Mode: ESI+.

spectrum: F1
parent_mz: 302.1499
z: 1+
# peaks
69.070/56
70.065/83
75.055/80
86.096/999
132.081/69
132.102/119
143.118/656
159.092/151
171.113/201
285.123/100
Tentatively trp-pro, NC(Cc1c[nH]c2ccccc12)C(=O)N1CCCC1C(=O)O or a related isomer (C16H19N3O3, [M+H]+). Confidence 0.53. tR 2.4 min.
Structure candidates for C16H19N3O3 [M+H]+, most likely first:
- trp-pro, NC(Cc1c[nH]c2ccccc12)C(=O)N1CCCC1C(=O)O 0.53
- something else 0.47
Peaks:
- 285.123: C16H17N2O3+ loss of NH3
- 171.113: C8H15N2O2+
- 159.092: C10H11N2+
- 143.118: C7H15N2O+
- 132.102: C6H14NO2+
- 132.081: C9H10N+
- 86.096: C5H12N+
- 75.055: C2H7N2O+
- 70.065: C4H8N+
- 69.070: C5H9+

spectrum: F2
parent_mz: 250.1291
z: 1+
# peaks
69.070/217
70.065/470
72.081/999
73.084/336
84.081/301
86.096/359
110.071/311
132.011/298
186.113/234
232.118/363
Mass differences fit H2O to 232.118, CH2O2 + H2O to 186.113, C6H12O6 to 70.065. Formula candidates: C10H20NO6+ (71% of fragment height). The first would be C10H19NO6 as [M+H]+. If C10H20NO6+: fragment formulas: 232.118 C10H18NO5+, 186.113 C9H16NO3+, 86.096 C5H12N+, 84.081 C5H10N+, 72.081 C4H10N+, 70.065 C4H8N+, 69.070 C5H9+. tR 0.9 min.

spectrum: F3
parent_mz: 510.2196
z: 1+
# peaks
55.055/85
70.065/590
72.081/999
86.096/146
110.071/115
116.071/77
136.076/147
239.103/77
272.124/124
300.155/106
Fragments with one fitting formula: 136.076 C8H10NO+, 116.071 C5H10NO2+, 110.071 C5H8N3+, 86.096 C5H12N+, 72.081 C4H10N+, 70.065 C4H8N+, 55.055 C4H7+. Possible markers: 70.065 (proline immonium). Formula candidates: C22H32N5O9+ (100% of fragment height). tR 2.3 min.

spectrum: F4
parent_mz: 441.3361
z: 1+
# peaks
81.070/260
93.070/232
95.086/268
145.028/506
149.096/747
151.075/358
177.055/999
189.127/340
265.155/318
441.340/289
Ion formula C29H45O3+; adduct and structure open. Likely class: Prenol lipids. A better scan would help confirm this. Confidence 0.97. tR 3.0 min.
Peaks:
- 441.340: C29H45O3+ (precursor)
- 189.127: C13H17O+
- 177.055: C10H9O3+
- 151.075: C9H11O2+
- 149.096: C10H13O+
- 145.028: C9H5O2+
- 95.086: C7H11+
- 93.070: C7H9+
- 81.070: C6H9+

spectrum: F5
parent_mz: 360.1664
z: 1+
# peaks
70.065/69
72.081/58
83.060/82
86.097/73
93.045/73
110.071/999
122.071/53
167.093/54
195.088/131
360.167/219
Likely NC(Cc1cnc[nH]1)C(=O)NC(Cc1ccccc1)C(=O)NCC(=O)O or a close isomer (C17H21N5O4, [M+H]+). Confidence 0.73. tR 0.8 min.
Structure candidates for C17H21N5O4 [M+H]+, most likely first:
- NC(Cc1cnc[nH]1)C(=O)NC(Cc1ccccc1)C(=O)NCC(=O)O 0.73
- something else 0.27
Peaks:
- 360.167: C17H22N5O4+ (precursor)
- 195.088: C8H11N4O2+
- 167.093: C7H11N4O+
- 122.071: C6H8N3+
- 110.071: C5H8N3+
- 93.045: C5H5N2+
- 86.097: C5H12N+
- 83.060: C4H7N2+
- 72.081: C4H10N+
- 70.065: C4H8N+

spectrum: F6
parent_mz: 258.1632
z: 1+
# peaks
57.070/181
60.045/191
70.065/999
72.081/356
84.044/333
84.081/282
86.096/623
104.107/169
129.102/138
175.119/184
Fragments with one fitting formula: 129.102 C6H13N2O+, 104.107 C5H14NO+, 86.096 C5H12N+, 84.081 C5H10N+, 84.044 C4H6NO+, 72.081 C4H10N+, 70.065 C4H8N+, 60.045 C2H6NO+, 57.070 C4H9+. Possible markers: 104.107 (choline), 86.096 (leucine or isoleucine immonium), 84.081 (lysine or pipecolate immonium). Formula candidates: C12H24N3OS+ (77% of fragment height). tR 2.1 min.

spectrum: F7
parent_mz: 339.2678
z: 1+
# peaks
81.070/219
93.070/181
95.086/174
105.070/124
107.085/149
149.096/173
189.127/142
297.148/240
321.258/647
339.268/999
Ion formula probably C24H35O+. Confidence 0.80. tR 2.9 min.
Peaks:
- 339.268: C24H35O+ (precursor)
- 321.258: C24H33+ loss of H2O
- 189.127: C13H17O+
- 149.096: C10H13O+
- 107.085: C8H11+
- 105.070: C8H9+
- 95.086: C7H11+
- 93.070: C7H9+
- 81.070: C6H9+

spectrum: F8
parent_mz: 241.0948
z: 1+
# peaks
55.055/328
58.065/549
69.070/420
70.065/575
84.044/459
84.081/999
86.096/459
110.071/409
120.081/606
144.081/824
Ion formula probably C9H18KN2O3+. This ion alone may not settle the call. Confidence 0.71. tR 0.6 min.
Peaks:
- 120.081: C8H10N+
- 86.096: C5H12N+
- 84.081: C5H10N+
- 84.044: C4H6NO+
- 70.065: C4H8N+
- 69.070: C5H9+
- 58.065: C3H8N+
- 55.055: C4H7+

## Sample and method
Source: Mus musculus
Acquired on: Q Exactive
Treatment: uninfected control
Method: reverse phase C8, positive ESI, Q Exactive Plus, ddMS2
Time: 89 days post infection
Material: colon contents
Title: Mice GIMap Large-Intestine Positive
Repository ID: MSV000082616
